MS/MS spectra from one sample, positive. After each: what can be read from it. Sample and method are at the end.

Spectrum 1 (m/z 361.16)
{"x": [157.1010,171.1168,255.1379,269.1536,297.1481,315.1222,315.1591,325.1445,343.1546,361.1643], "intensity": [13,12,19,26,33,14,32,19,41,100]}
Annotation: Low-mass fragments fit 171.1168 C13H15+. Elutes at 5.9 min.

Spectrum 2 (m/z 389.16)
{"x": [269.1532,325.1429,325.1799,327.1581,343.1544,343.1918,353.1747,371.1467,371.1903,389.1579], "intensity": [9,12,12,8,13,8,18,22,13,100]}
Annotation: Unknown. Elutes at 5.9 min.

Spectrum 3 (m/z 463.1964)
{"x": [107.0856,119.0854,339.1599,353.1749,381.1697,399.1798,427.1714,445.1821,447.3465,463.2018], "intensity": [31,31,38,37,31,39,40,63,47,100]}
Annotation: Low-mass fragments fit 119.0854 C9H11+, 107.0856 C8H11+. Elutes at 5.9 min.

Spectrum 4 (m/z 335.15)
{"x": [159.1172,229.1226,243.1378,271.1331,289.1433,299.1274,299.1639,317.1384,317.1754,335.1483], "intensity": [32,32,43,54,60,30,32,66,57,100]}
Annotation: Low-mass fragments fit 159.1172 C12H15+. Elutes at 5.9 min.

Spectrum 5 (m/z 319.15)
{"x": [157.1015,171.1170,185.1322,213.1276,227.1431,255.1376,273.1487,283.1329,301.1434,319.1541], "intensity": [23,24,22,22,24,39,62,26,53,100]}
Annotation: No confident match or formula. Elutes at 6.0 min.

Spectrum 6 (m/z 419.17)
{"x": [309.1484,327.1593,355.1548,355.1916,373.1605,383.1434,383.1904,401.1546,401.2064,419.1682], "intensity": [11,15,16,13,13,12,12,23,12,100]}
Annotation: No annotation. Elutes at 6.0 min.

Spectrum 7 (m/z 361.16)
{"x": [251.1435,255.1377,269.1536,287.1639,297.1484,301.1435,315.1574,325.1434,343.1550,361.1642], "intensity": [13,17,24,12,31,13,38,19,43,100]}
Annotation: No annotation. Elutes at 6.0 min.

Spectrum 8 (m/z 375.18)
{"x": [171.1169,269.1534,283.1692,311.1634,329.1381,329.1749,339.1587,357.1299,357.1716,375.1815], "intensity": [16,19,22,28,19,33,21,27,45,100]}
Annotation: Low-mass fragments fit 171.1169 C13H15+. Elutes at 6.0 min.

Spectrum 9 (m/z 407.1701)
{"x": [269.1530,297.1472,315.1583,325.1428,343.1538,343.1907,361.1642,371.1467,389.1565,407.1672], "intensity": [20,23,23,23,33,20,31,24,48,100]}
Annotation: No annotation. Elutes at 6.1 min.

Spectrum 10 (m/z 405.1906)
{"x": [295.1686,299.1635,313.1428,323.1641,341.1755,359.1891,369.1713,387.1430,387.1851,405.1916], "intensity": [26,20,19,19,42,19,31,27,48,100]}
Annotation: Unassigned. Elutes at 6.1 min.

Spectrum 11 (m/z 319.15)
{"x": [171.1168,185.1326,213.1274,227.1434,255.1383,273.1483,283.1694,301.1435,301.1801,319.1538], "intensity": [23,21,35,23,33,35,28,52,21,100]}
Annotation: Unassigned. Elutes at 6.1 min.

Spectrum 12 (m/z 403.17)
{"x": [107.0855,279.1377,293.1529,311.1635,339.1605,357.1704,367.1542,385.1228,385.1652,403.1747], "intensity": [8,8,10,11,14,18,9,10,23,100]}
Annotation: Probably not a sample metabolite as such: calcium adduct ion, CaC17H33NO5S+. Elutes at 6.1 min.

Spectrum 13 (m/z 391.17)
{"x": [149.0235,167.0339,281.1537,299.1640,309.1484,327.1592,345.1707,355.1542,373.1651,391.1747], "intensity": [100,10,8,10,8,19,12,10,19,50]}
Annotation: Probably not a sample metabolite as such: calcium adduct ion, CaC16H33NO5S+. Elutes at 6.1 min.

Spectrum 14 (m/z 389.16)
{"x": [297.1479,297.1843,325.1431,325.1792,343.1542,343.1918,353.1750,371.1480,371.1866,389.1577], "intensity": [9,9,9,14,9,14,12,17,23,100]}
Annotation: No confident match or formula. Elutes at 6.1 min.

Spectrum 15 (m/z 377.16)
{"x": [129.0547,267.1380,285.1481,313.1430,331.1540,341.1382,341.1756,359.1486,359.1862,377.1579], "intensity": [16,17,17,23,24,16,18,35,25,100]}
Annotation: Low-mass fragments fit 129.0547 C6H9O3+. Elutes at 6.2 min.

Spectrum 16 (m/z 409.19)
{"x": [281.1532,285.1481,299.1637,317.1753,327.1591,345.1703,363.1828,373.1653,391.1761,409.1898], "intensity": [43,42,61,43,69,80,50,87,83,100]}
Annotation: Probably not a sample metabolite as such: calcium adduct ion, CaC17H36NO5Cl+. Elutes at 6.2 min.

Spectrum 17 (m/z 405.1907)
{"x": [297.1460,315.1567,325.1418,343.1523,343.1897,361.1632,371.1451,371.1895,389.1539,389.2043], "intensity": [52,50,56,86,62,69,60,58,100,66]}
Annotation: No annotation. Elutes at 6.2 min.

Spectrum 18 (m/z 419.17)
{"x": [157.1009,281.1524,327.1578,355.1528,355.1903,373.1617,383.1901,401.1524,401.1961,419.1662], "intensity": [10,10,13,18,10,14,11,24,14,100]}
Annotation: No confident match or formula. Elutes at 6.2 min.

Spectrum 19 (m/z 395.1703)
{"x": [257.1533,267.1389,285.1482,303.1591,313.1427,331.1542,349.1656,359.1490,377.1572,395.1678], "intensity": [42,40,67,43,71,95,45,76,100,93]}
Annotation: No confident match or formula. Elutes at 6.2 min.

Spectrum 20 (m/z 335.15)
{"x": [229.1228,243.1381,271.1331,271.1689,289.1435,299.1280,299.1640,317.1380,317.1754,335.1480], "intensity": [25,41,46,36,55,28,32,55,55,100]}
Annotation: No confident match or formula. Elutes at 6.2 min.

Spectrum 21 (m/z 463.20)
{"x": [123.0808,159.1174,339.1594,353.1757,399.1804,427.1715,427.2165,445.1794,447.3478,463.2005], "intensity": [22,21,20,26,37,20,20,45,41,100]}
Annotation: Low-mass fragments fit 159.1174 C12H15+, 123.0808 C8H11O+. Elutes at 6.2 min.

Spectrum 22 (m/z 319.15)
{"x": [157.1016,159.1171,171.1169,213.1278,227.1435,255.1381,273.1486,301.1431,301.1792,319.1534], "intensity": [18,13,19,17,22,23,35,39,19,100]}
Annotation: Low-mass fragments fit 159.1171 C12H15+. Elutes at 6.3 min.

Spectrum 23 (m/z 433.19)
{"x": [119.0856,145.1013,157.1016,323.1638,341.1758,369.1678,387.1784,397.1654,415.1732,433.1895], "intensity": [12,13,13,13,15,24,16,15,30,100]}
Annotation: Low-mass fragments fit 119.0856 C9H11+. Elutes at 6.3 min.

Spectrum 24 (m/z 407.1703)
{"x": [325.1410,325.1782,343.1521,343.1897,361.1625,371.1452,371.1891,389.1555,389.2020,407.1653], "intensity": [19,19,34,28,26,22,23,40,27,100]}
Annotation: Unassigned. Elutes at 6.3 min.

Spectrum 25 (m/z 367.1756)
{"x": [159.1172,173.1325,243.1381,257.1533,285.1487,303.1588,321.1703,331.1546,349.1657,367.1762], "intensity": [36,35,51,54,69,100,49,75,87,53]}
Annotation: Low-mass fragments fit 173.1325 C13H17+, 159.1172 C12H15+. Elutes at 6.3 min.

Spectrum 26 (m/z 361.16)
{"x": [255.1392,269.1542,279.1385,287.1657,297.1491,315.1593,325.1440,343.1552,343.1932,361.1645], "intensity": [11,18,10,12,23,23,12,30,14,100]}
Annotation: No confident match or formula. Elutes at 6.3 min.

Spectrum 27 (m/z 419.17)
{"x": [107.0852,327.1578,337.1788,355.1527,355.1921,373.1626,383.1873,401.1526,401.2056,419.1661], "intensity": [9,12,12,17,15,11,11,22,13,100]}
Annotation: Low-mass fragments fit 107.0852 C8H11+. Elutes at 6.3 min.

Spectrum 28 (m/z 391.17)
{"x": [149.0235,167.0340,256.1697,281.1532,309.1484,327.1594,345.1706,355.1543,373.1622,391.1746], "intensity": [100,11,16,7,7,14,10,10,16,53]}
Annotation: Probably not a sample metabolite as such: calcium adduct ion, CaC16H33NO5S+. Elutes at 6.3 min.

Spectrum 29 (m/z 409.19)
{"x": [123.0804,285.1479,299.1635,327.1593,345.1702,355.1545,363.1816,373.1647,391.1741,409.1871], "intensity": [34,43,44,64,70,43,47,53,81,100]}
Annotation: Probably not a sample metabolite as such: calcium adduct ion, CaC17H36NO5Cl+. Elutes at 6.4 min.

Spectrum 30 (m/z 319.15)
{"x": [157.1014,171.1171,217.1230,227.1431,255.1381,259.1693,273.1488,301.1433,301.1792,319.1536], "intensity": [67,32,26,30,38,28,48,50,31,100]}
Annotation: Unassigned. Elutes at 6.4 min.

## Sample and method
Source given for the study: environmental samples
MS platform: Q Exactive
Latitude and longitude as deposited: 34.85 N, 121.41 W
Material: seawater dissolved organic matter
Extract: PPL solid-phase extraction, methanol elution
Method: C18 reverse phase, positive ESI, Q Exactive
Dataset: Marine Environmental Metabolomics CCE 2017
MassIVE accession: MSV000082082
